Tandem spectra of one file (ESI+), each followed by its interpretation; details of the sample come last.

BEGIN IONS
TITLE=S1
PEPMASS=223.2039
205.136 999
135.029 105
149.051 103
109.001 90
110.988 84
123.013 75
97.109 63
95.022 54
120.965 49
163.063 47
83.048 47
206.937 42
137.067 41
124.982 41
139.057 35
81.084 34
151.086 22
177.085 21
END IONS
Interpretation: Ion formula probably C15H27O+. Much of the strong signal is not assigned to this ion. RT 1504 s.

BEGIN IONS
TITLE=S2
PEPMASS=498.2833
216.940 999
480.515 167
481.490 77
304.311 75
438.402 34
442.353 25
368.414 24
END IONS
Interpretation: Ion formula probably C26H44NO6S+. A better scan would help confirm this. Much of the strong signal is not assigned to this ion. RT 1509 s.

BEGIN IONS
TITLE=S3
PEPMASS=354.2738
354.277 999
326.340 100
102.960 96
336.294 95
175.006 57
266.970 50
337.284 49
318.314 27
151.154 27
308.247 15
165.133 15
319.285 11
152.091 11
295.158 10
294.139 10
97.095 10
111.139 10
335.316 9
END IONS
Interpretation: Ion formula probably C22H37NNaO+. This ion alone may not settle the call. RT 1510 s.

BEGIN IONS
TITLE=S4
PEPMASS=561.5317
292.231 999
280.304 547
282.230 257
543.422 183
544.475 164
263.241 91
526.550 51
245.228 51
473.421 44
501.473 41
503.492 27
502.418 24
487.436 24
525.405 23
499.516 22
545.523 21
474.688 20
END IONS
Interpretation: Ion formula probably C36H69N2O2+. A better scan would help confirm this. Much of the strong signal is not assigned to this ion. RT 1514 s.

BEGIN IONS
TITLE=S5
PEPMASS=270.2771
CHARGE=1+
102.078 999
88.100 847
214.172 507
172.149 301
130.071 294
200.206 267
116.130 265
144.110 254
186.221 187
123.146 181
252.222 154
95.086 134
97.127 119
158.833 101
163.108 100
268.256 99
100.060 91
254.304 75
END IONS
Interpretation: Ion formula probably C17H36NO+. RT 1517 s.

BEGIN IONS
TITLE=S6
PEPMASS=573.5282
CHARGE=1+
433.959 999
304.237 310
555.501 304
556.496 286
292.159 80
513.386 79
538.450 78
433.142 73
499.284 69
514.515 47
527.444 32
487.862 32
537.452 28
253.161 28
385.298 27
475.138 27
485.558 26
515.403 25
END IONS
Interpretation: Ion formula probably C35H70N2NaO2+. This ion alone may not settle the call. RT 1518 s.

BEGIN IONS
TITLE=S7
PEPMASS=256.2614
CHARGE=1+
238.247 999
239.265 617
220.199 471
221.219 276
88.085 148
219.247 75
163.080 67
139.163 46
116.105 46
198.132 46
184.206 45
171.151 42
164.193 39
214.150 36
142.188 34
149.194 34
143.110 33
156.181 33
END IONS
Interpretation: Ion formula probably C16H34NO+. Much of the strong signal is not assigned to this ion. RT 1518 s.

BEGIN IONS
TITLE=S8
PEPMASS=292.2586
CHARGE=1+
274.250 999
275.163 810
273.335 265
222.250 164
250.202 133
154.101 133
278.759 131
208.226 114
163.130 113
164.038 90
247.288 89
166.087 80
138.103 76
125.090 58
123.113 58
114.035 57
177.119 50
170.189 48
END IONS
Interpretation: Ion formula probably C17H35NNaO+. This ion alone may not settle the call. Much of the strong signal is not assigned to this ion. RT 1520 s.

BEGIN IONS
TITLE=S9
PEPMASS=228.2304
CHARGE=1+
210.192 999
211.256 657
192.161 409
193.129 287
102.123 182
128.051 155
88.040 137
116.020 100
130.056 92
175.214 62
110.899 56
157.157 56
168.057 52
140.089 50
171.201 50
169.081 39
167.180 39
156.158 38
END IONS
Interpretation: Ion formula probably C14H30NO+. A better scan would help confirm this. Much of the strong signal is not assigned to this ion. RT 1521 s.

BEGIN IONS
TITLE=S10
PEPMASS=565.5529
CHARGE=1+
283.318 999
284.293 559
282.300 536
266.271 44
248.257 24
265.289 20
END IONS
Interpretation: Ion formula probably C36H71N2O2+. What was isolated is the M+2 isotope of that ion. RT 1529 s.

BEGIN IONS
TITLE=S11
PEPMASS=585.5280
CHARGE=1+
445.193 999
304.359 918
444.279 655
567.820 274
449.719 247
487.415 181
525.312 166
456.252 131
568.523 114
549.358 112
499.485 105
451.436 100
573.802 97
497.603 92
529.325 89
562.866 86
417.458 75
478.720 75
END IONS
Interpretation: Composition C36H70N2NaO2+; not identified further. This ion alone may not settle the call. Much of the strong signal is not assigned to this ion. RT 1529 s.

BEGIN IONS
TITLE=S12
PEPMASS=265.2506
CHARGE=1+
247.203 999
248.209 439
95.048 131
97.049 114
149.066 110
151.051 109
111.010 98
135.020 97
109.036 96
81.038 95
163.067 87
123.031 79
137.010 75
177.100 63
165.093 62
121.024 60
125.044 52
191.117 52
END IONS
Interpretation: Composition C18H33O+; not identified further. A better scan would help confirm this. Much of the strong signal is not assigned to this ion. RT 1530 s.

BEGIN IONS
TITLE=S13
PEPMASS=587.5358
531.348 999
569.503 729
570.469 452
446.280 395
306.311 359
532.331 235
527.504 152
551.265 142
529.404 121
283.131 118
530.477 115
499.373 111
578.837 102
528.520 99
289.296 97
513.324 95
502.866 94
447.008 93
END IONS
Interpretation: Ion formula probably C39H71O3+. This ion alone may not settle the call. Much of the strong signal is not assigned to this ion. RT 1533 s.

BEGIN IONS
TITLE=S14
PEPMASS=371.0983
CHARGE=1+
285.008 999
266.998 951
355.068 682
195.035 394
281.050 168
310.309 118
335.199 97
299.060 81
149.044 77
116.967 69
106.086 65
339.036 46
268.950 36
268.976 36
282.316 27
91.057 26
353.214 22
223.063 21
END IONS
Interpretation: Fragments with one fitting formula: 149.044 C5H9O5+, 106.086 C4H12NO2+. RT 1533 s.

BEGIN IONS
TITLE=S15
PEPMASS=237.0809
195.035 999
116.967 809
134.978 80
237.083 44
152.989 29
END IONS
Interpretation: Probably not a sample metabolite as such: calcium adduct ion, CaC8H21O3S+. Confidence 0.93. RT 1536 s.

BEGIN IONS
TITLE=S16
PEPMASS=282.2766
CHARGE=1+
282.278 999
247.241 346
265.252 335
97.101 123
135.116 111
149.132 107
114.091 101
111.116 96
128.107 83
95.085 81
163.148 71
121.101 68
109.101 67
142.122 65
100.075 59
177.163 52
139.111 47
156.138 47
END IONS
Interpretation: A weak lead: FA 18:1 amide, C18H35NO, [M+H]+. Confidence 0.61. RT 1539 s.
Annotated peaks: 95.085 C7H11+ | 97.101 C7H13+ | 100.075 C5H10NO+ | 109.101 C8H13+ | 111.116 C8H15+ | 114.091 C6H12NO+ | 121.101 C9H13+ | 128.107 C7H14NO+ | 135.116 C10H15+ | 139.111 C9H15O+ | 142.122 C8H16NO+ | 149.132 C11H17+ | 156.138 C9H18NO+ | 247.241 C18H31+ | 265.252 C18H33O+ | 282.278 C18H36NO+ (precursor)

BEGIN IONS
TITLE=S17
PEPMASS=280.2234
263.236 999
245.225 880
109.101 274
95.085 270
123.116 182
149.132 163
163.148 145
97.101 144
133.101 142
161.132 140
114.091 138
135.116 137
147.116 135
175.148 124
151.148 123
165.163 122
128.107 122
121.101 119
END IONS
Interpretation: Fragments with one fitting formula: 128.107 C7H14NO+, 114.091 C6H12NO+, 97.101 C7H13+. RT 1542 s.

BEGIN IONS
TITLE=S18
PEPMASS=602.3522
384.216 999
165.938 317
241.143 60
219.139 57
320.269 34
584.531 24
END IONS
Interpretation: [M+Na]+ of C34H49N3O5, probably Cn1c(=O)n(Cc2cc(C(C)(C)C)c(O)c(C(C)(C)C)c2)c(=O)n(Cc2cc(C(C)(C)C)c(O)c(C(C)(C)C)c2)c1=O. Class: Benzene and substituted derivatives. A better scan would help confirm this. Confidence 0.72. RT 1547 s.
Annotated peaks: 241.143 C13H21O4+ | 384.216 C23H30NO4+
Ranked candidates for C34H49N3O5 [M+Na]+: Cn1c(=O)n(Cc2cc(C(C)(C)C)c(O)c(C(C)(C)C)c2)c(=O)n(Cc2cc(C(C)(C)C)c(O)c(C(C)(C)C)c2)c1=O (72%) | something else (28%)

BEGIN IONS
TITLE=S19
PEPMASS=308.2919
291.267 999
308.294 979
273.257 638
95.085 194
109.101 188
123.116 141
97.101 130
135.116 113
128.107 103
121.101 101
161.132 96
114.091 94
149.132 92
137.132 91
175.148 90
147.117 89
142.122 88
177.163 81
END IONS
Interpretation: Likely the lipid FA 20:2 amide (C20H37NO, [M+H]+). Confidence 0.88. RT 1549 s.
Annotated peaks: 95.085 C7H11+ | 97.101 C7H13+ | 109.101 C8H13+ | 114.091 C6H12NO+ | 121.101 C9H13+ | 123.116 C9H15+ | 128.107 C7H14NO+ | 135.116 C10H15+ | 137.132 C10H17+ | 142.122 C8H16NO+ | 147.117 C11H15+ | 149.132 C11H17+ | 161.132 C12H17+ | 177.163 C13H21+ | 273.257 C20H33+ | 291.267 C20H35O+ | 308.294 C20H38NO+ (precursor)

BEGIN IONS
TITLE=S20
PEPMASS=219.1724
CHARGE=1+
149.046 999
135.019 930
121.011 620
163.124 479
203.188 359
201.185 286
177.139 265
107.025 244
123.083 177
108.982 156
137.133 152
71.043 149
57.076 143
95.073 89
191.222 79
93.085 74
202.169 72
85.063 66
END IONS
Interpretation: Ion formula probably C15H23O+. A better scan would help confirm this. Much of the strong signal is not assigned to this ion. RT 1554 s.

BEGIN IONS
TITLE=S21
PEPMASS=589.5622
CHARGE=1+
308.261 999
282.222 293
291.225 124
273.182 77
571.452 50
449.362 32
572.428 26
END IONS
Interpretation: Ion formula probably C38H73N2O2+. A better scan would help confirm this. RT 1561 s.

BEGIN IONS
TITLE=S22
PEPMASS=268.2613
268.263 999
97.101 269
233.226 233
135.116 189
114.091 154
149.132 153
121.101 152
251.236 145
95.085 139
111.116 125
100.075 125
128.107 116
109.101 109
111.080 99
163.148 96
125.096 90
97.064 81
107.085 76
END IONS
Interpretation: Likely the lipid FA 17:1 amide (C17H33NO, [M+H]+). Confidence 0.81. RT 1565 s.
Annotated peaks: 95.085 C7H11+ | 97.064 C6H9O+ | 97.101 C7H13+ | 100.075 C5H10NO+ | 107.085 C8H11+ | 109.101 C8H13+ | 111.080 C7H11O+ | 111.116 C8H15+ | 114.091 C6H12NO+ | 121.101 C9H13+ | 125.096 C8H13O+ | 128.107 C7H14NO+ | 135.116 C10H15+ | 233.226 C17H29+ | 251.236 C17H31O+ | 268.263 C17H34NO+ (precursor)

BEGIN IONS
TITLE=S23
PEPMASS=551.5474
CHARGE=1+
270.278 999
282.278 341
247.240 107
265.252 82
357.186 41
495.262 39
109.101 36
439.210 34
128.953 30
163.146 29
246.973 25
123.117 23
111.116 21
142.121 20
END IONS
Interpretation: Ion C35H71N2O2+, likely [M+H]+ of C35H70N2O2; structure open. Confidence 0.87. RT 1568 s.
Annotated peaks: 265.252 C18H33O+ | 270.278 C17H36NO+ | 282.278 C18H36NO+
Ranked candidates for C35H70N2O2 [M+H]+: N-[(heptadecanoylamino)methyl]heptadecanamide, CCCCCCCCCCCCCCCCC(=O)NCNC(=O)CCCCCCCCCCCCCCCC (41%) | something else (59%)

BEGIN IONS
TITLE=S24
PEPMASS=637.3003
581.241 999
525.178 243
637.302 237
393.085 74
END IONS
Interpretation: Neutral losses: C4H8 to 581.241. Candidate ion formulas, none certain: C29H49O15+, score 0.44. RT 1570 s.

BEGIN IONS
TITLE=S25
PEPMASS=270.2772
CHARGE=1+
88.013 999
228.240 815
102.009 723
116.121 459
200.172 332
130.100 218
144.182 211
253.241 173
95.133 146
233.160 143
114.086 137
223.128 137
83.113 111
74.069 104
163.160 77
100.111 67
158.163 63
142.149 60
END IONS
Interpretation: Ion formula probably C17H36NO+. A better scan would help confirm this. RT 1578 s.

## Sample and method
Organism: Homo sapiens
Acquired on: LTQ Orbitrap Velos
Treatment: MERS-CoV delta4b mutant infection
Time: 24 hours
Material: Calu-3 2B4 cells
Method: lipidomics, positive mode
Data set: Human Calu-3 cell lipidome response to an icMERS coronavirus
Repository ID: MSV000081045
